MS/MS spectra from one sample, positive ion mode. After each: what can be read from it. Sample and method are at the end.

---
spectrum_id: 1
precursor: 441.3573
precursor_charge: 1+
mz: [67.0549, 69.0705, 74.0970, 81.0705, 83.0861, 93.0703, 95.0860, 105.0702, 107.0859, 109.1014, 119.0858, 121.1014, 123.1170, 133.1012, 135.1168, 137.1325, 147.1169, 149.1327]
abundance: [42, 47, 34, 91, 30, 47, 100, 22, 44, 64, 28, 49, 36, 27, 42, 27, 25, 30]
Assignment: Tentative composition C26H49O5+. (p = 0.63). Retention time: 449 s.
Peak assignments: 67.0549 C5H7+; 69.0705 C5H9+; 81.0705 C6H9+; 83.0861 C6H11+; 93.0703 C7H9+; 95.0860 C7H11+; 105.0702 C8H9+; 107.0859 C8H11+; 109.1014 C8H13+; 119.0858 C9H11+; 137.1325 C10H17+; 149.1327 C11H17+

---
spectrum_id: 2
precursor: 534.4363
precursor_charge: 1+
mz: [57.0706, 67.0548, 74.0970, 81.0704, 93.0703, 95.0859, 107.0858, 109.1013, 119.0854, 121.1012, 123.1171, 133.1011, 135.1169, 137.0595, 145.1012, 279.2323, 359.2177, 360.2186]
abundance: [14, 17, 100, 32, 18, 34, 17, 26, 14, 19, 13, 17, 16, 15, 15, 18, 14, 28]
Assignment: Tentative formulas, best first: C29H60NO7+, score 0.75. Assuming C29H60NO7+: assigned ions: 279.2323 C18H31O2+, 137.0595 C8H9O2+, 119.0854 C9H11+, 109.1013 C8H13+, 107.0858 C8H11+, 95.0859 C7H11+, 93.0703 C7H9+, 81.0704 C6H9+, 67.0548 C5H7+, 57.0706 C4H9+. Retention time: 459 s.

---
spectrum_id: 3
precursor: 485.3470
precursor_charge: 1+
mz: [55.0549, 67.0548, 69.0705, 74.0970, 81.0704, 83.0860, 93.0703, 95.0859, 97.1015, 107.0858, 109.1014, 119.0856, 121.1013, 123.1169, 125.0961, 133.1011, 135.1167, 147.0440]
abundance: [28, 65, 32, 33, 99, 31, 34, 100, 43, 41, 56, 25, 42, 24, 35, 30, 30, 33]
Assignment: Low-mass fragments fit 125.0961 C8H13O+, 119.0856 C9H11+, 109.1014 C8H13+, 107.0858 C8H11+, 97.1015 C7H13+, 95.0859 C7H11+, 93.0703 C7H9+, 83.0860 C6H11+, 81.0704 C6H9+, 74.0970 C4H12N+. Retention time: 450 s.

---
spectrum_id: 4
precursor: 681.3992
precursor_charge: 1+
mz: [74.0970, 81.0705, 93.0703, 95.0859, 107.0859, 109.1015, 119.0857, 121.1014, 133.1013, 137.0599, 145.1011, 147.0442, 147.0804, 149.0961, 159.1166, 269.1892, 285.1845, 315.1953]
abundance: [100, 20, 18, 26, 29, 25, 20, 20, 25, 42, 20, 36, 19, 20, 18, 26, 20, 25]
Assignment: Low-mass fragments fit 137.0599 C8H9O2+, 119.0857 C9H11+, 109.1015 C8H13+, 107.0859 C8H11+, 95.0859 C7H11+, 93.0703 C7H9+. Retention time: 451 s.

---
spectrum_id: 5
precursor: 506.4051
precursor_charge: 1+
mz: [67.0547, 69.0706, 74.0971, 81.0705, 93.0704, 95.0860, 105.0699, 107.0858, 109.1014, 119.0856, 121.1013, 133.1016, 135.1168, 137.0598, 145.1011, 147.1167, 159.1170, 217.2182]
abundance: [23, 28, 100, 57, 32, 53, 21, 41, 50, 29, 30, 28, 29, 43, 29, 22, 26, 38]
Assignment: Low-mass fragments fit 137.0598 C8H9O2+, 119.0856 C9H11+, 109.1014 C8H13+, 107.0858 C8H11+, 105.0699 C8H9+, 95.0860 C7H11+, 93.0704 C7H9+, 67.0547 C5H7+. Retention time: 459 s.

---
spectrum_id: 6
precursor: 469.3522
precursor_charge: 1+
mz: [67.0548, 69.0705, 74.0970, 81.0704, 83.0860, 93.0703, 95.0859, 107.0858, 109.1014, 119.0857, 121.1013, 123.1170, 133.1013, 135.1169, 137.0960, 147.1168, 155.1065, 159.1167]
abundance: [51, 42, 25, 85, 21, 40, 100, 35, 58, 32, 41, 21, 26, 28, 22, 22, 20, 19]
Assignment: Tentative composition C27H49O6+. Retention time: 466 s.
Peak assignments: 67.0548 C5H7+; 69.0705 C5H9+; 81.0704 C6H9+; 83.0860 C6H11+; 93.0703 C7H9+; 95.0859 C7H11+; 107.0858 C8H11+; 109.1014 C8H13+; 119.0857 C9H11+; 137.0960 C9H13O+; 155.1065 C9H15O2+

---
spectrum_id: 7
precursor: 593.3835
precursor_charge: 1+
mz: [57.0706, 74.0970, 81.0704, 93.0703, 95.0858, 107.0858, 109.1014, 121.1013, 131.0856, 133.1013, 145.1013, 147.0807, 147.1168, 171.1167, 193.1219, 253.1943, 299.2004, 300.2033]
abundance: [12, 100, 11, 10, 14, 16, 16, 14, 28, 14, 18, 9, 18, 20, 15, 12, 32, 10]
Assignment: Low-mass fragments fit 109.1014 C8H13+, 107.0858 C8H11+, 95.0858 C7H11+, 93.0703 C7H9+, 81.0704 C6H9+, 74.0970 C4H12N+. Retention time: 465 s.

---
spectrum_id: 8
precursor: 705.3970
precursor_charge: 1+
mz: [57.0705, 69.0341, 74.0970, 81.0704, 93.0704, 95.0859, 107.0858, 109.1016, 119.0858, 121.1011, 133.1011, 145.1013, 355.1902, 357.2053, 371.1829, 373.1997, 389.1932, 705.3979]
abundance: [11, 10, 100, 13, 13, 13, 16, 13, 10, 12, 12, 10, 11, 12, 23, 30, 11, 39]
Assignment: Low-mass fragments fit 119.0858 C9H11+, 109.1016 C8H13+, 107.0858 C8H11+, 95.0859 C7H11+, 93.0704 C7H9+, 81.0704 C6H9+. Retention time: 451 s.

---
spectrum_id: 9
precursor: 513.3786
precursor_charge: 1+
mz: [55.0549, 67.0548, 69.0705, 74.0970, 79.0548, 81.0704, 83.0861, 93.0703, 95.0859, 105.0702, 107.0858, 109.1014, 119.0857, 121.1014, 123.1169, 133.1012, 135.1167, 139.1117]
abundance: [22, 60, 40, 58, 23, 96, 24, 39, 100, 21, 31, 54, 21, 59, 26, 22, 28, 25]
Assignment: Low-mass fragments fit 139.1117 C9H15O+, 119.0857 C9H11+, 109.1014 C8H13+, 107.0858 C8H11+, 105.0702 C8H9+, 95.0859 C7H11+, 93.0703 C7H9+, 83.0861 C6H11+, 81.0704 C6H9+, 79.0548 C6H7+. Retention time: 453 s.

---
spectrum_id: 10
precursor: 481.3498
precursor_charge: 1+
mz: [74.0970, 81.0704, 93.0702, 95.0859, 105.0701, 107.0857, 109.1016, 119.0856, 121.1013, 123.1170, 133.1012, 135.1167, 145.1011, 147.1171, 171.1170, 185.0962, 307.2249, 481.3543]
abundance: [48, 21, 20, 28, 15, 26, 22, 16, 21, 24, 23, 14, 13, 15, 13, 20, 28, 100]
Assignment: Low-mass fragments fit 119.0856 C9H11+, 109.1016 C8H13+, 107.0857 C8H11+, 105.0701 C8H9+, 95.0859 C7H11+, 93.0702 C7H9+, 81.0704 C6H9+, 74.0970 C4H12N+. Retention time: 449 s.

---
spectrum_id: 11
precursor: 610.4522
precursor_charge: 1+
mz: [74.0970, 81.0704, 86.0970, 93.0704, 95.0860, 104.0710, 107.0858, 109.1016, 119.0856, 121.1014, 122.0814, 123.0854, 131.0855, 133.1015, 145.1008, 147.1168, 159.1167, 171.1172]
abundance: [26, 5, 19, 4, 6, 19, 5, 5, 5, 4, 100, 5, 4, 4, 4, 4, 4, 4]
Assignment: Tentative formulas, best first: C31H64NO10+, score 0.68. Assuming C31H64NO10+: peaks explained: 119.0856 C9H11+, 109.1016 C8H13+, 107.0858 C8H11+, 95.0860 C7H11+, 81.0704 C6H9+. Retention time: 458 s.

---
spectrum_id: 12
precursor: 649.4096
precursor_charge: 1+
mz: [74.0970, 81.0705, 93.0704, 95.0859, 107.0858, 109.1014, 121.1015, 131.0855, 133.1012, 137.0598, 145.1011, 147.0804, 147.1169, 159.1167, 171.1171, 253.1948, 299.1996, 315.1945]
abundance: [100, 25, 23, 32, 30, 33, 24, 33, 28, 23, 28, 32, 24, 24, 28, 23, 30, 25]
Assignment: Low-mass fragments fit 137.0598 C8H9O2+, 109.1014 C8H13+, 107.0858 C8H11+, 95.0859 C7H11+, 93.0704 C7H9+, 74.0970 C4H12N+. Retention time: 457 s.

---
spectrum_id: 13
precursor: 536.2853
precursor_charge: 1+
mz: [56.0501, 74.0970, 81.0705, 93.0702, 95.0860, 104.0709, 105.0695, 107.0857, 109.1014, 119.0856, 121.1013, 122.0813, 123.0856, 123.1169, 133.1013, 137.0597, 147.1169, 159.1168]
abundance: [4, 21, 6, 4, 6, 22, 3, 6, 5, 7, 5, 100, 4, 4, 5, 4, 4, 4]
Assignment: Tentative formulas, best first: C28H42NO9+, score 0.36. Low-mass fragments fit 122.0813 C4H12NO3+, 119.0856 C9H11+, 109.1014 C8H13+, 107.0857 C8H11+, 104.0709 C4H10NO2+, 95.0860 C7H11+. Retention time: 471 s.

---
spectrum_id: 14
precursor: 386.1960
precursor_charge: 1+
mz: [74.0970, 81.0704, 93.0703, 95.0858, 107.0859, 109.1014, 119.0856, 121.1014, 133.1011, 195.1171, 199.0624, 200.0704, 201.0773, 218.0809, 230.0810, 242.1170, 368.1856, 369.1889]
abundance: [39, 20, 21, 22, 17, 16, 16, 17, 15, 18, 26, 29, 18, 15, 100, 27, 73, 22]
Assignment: Tentative composition C22H28NO5+. (p = 0.90). Retention time: 450 s.
Peak assignments: 74.0970 C4H12N+; 81.0704 C6H9+; 93.0703 C7H9+; 95.0858 C7H11+; 107.0859 C8H11+; 109.1014 C8H13+; 119.0856 C9H11+; 195.1171 C15H15+; 199.0624 C12H9NO2+•; 200.0704 C12H10NO2+; 218.0809 C12H12NO3+; 230.0810 C13H12NO3+; 242.1170 C15H16NO2+; 368.1856 C22H26NO4+

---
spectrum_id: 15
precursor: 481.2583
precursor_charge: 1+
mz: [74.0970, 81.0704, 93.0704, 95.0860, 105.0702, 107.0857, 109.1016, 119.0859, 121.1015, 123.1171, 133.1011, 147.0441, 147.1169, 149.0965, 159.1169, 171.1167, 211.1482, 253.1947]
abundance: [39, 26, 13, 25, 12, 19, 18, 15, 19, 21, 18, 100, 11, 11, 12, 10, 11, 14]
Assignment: Low-mass fragments fit 119.0859 C9H11+, 109.1016 C8H13+, 107.0857 C8H11+, 105.0702 C8H9+, 95.0860 C7H11+, 93.0704 C7H9+, 81.0704 C6H9+. Retention time: 455 s.

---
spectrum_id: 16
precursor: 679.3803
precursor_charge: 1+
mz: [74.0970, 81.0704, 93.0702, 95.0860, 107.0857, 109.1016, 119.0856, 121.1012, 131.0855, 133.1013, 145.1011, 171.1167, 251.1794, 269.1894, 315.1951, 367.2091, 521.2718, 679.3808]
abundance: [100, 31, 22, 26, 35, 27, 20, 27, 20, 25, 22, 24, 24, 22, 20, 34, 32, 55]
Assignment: Low-mass fragments fit 119.0856 C9H11+, 109.1016 C8H13+, 107.0857 C8H11+, 95.0860 C7H11+, 93.0702 C7H9+, 81.0704 C6H9+, 74.0970 C4H12N+. Retention time: 470 s.

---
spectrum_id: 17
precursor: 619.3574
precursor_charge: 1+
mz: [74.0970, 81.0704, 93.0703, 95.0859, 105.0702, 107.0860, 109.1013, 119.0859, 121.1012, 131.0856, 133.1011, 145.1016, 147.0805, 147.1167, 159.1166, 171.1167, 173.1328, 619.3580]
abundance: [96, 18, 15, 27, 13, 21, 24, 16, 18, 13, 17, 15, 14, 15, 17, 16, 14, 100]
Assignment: Low-mass fragments fit 119.0859 C9H11+, 109.1013 C8H13+, 107.0860 C8H11+, 105.0702 C8H9+, 95.0859 C7H11+, 93.0703 C7H9+, 81.0704 C6H9+. Retention time: 460 s.

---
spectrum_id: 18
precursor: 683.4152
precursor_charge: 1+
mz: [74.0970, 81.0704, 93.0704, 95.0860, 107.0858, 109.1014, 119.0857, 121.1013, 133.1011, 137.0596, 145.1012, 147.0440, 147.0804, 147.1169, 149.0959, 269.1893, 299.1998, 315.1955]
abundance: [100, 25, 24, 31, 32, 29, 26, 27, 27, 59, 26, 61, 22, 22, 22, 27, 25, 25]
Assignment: Low-mass fragments fit 119.0857 C9H11+, 109.1014 C8H13+, 107.0858 C8H11+, 95.0860 C7H11+, 93.0704 C7H9+, 81.0704 C6H9+, 74.0970 C4H12N+. Retention time: 470 s.

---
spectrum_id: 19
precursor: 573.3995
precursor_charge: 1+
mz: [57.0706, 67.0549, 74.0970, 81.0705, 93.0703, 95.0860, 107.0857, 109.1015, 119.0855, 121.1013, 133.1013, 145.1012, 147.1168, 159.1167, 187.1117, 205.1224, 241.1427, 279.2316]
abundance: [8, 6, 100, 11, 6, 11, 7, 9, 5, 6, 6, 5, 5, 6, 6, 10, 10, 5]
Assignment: Low-mass fragments fit 109.1015 C8H13+, 107.0857 C8H11+, 95.0860 C7H11+, 93.0703 C7H9+. Retention time: 453 s.

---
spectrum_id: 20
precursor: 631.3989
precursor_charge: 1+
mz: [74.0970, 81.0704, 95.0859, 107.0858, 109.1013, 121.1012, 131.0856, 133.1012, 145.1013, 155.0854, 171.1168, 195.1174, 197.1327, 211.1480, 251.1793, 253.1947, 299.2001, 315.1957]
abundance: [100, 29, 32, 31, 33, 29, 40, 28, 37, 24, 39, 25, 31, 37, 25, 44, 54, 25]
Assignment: Low-mass fragments fit 155.0854 C12H11+, 109.1013 C8H13+, 107.0858 C8H11+, 95.0859 C7H11+, 81.0704 C6H9+, 74.0970 C4H12N+. Retention time: 466 s.

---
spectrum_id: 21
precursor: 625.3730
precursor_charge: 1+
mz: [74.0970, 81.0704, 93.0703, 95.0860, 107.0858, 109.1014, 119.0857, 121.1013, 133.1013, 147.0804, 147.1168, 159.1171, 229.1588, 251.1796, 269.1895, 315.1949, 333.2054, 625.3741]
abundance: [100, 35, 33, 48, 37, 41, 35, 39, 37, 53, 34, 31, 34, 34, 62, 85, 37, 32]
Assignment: Low-mass fragments fit 119.0857 C9H11+, 109.1014 C8H13+, 107.0858 C8H11+, 95.0860 C7H11+, 93.0703 C7H9+, 81.0704 C6H9+, 74.0970 C4H12N+. Retention time: 469 s.

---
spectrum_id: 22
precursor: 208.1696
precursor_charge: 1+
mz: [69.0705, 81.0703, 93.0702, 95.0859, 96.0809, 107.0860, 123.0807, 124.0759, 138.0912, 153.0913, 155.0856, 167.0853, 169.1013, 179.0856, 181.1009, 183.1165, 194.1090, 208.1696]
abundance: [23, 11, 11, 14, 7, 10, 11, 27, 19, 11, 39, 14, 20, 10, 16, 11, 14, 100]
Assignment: Tentative composition C13H22NO+. The call may need more than this one scan. (p = 0.81). Retention time: 448 s.
Peak assignments: 69.0705 C5H9+; 81.0703 C6H9+; 93.0702 C7H9+; 95.0859 C7H11+; 96.0809 C6H10N+; 107.0860 C8H11+; 123.0807 C8H11O+; 124.0759 C7H10NO+; 138.0912 C8H12NO+; 208.1696 C13H22NO+ precursor

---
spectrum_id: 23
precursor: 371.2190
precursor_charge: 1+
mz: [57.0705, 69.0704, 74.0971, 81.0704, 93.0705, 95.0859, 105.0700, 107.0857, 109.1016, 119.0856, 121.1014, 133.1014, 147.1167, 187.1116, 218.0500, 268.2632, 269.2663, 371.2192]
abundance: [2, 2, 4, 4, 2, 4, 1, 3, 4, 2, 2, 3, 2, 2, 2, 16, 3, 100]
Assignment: C21H32NaO4+; most likely C21H32O4 as [M+Na]+. No structure assigned. Another ion of the same compound would help confirm this. (p = 0.92). Retention time: 468 s.
Peak assignments: 57.0705 C4H9+; 69.0704 C5H9+; 81.0704 C6H9+; 93.0705 C7H9+; 95.0859 C7H11+; 105.0700 C8H9+; 107.0857 C8H11+; 109.1016 C8H13+; 119.0856 C9H11+; 187.1116 C13H15O+; 371.2192 C21H32NaO4+ precursor

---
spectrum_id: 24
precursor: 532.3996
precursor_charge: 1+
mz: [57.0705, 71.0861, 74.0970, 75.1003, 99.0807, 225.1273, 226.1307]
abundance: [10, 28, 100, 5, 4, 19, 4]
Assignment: Tentative composition C32H54NO5+. (p = 0.59). Retention time: 467 s.
Peak assignments: 57.0705 C4H9+; 71.0861 C5H11+; 74.0970 C4H12N+; 99.0807 C6H11O+; 225.1273 C16H17O+

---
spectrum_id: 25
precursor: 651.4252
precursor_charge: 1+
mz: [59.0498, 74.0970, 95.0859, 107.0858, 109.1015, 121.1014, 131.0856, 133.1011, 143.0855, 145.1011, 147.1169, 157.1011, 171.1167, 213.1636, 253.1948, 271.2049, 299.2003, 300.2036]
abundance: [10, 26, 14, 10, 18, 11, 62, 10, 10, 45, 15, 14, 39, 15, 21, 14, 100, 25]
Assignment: Low-mass fragments fit 143.0855 C11H11+, 109.1015 C8H13+, 107.0858 C8H11+, 95.0859 C7H11+. Retention time: 464 s.

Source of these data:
Source given for the study: environmental samples
Instrument: Q Exactive HF
Preparation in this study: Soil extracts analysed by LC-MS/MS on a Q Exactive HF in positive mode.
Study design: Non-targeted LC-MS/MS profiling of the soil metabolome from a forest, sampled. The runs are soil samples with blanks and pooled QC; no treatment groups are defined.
Material: forest soil
Method: positive mode LC-MS/MS, Q Exactive HF
Setting: forest
Dataset: Tuebingen Forest Soil Meta-Metabolome
